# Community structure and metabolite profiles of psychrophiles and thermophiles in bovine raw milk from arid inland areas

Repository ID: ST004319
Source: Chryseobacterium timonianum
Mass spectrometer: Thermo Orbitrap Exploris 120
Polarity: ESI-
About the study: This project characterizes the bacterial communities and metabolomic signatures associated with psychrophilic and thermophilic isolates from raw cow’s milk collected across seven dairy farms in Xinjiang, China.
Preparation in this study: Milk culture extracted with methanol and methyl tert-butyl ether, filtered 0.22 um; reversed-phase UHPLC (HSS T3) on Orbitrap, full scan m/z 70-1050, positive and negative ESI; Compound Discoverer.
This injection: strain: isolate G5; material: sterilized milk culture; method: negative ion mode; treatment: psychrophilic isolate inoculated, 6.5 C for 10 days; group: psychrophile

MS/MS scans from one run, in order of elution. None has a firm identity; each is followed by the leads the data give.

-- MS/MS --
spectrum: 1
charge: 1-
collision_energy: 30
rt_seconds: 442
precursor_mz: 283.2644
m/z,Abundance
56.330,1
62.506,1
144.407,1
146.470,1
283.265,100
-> Composition C18H35O2-; not identified further. A better scan would help confirm this.

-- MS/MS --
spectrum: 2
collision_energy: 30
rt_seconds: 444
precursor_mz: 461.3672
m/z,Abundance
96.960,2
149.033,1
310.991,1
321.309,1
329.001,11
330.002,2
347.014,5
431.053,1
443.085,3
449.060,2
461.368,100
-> Ion formula probably C26H53O4S-.

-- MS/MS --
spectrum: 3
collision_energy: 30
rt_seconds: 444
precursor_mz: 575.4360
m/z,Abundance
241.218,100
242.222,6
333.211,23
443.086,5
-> Ion formula probably C35H59O6-. This ion alone may not settle the call. Estimated probability 0.52.
Peak formulas, by exact mass: 241.218 C15H29O2-

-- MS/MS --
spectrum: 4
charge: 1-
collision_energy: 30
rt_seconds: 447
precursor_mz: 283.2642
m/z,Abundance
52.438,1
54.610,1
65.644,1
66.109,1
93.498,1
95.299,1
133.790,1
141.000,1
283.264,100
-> Composition C18H35O2-; not identified further. A better scan would help confirm this.

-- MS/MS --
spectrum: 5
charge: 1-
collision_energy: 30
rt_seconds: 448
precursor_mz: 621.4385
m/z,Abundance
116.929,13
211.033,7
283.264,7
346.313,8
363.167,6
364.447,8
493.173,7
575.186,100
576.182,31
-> Ion formula probably C36H61O8-. Some main peaks are unassigned, so the spectrum may be mixed.

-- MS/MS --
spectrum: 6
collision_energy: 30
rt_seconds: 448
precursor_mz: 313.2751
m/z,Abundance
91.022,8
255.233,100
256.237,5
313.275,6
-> A weak lead: FA 19:0;O, C19H38O3, [M-H]-. Estimated probability 0.51.
Peak formulas, by exact mass: 255.233 C16H31O2- (C3H6O lost); 313.275 C19H37O3- precursor

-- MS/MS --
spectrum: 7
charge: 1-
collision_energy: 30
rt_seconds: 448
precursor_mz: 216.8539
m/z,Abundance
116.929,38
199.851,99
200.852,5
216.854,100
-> Likely inorganic or metal-containing ion. Estimated probability 0.80.

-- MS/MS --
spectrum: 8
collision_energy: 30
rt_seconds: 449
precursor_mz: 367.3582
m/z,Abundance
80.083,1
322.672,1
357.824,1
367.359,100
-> Ion formula probably C24H47O2-. The spectrum may be mixed.

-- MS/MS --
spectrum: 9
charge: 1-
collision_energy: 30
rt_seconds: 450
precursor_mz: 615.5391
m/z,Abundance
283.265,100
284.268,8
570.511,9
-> Tentative formulas, best first: C40H71O4- (59% of fragment height). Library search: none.

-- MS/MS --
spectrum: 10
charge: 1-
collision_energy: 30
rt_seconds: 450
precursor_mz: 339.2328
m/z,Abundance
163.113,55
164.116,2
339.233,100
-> [M-H]- of C23H32O2, probably 2,2`-Methylenebis(6-tert-butyl-p-cresol), Cc1cc(Cc2cc(C)cc(C(C)(C)C)c2O)c(O)c(C(C)(C)C)c1. Likely class: Benzene and substituted derivatives. Estimated probability 0.88.
Peak formulas, by exact mass: 163.113 C11H15O- (C12H16O lost); 339.233 C23H31O2- precursor
Candidates for C23H32O2 [M-H]-, with the chance of each: 2,2`-Methylenebis(6-tert-butyl-p-cresol), Cc1cc(Cc2cc(C)cc(C(C)(C)C)c2O)c(O)c(C(C)(C)C)c1 0.88; none of these 0.12
